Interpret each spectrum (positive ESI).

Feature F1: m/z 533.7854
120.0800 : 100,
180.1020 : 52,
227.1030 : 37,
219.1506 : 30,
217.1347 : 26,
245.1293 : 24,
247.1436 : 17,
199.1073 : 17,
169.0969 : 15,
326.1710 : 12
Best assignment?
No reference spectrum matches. No formula scored well. Fragments with one fitting formula: 169.0969 C8H13N2O2+, 120.0800 C8H10N+. Often a marker: 120.0800 (phenylalanine immonium); isomers are possible. Eluted at 286 s.

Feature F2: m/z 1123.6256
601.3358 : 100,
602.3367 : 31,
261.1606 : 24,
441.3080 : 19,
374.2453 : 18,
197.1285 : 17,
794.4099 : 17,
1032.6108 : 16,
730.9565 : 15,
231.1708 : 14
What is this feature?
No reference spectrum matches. No formula scored well. Eluted at 290 s.

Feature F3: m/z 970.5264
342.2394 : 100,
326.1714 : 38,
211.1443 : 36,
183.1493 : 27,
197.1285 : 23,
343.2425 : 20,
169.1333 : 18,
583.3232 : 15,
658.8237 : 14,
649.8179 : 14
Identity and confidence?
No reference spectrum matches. No formula scored well. Fragments with one fitting formula: 169.1333 C9H17N2O+. Eluted at 292 s.

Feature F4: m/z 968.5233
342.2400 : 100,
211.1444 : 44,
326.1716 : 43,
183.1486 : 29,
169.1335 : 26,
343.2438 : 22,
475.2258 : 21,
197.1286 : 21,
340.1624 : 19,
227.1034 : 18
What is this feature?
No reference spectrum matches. No formula scored well. Fragments with one fitting formula: 169.1335 C9H17N2O+. Eluted at 293 s.

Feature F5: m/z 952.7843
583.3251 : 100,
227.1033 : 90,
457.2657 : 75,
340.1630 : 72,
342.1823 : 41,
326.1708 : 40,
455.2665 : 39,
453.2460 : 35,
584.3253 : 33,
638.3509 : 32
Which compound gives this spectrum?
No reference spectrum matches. No formula scored well. Eluted at 298 s.

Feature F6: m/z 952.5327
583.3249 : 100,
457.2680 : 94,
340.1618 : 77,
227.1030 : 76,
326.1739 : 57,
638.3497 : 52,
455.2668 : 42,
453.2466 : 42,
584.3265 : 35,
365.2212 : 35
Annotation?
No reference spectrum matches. No formula scored well. Eluted at 300 s.

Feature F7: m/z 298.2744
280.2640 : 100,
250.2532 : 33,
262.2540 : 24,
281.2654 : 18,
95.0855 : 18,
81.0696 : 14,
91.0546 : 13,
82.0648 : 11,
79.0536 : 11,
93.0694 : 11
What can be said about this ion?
Composition C18H36NO2+; not identified further. Eluted at 352 s.

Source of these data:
Species: Mus musculus
Instrument: impact
Study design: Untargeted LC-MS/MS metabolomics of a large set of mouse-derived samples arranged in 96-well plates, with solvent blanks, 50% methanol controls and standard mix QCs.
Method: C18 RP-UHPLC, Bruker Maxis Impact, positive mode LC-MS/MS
Keywords: GNPS, Metabolomics, mus musculus
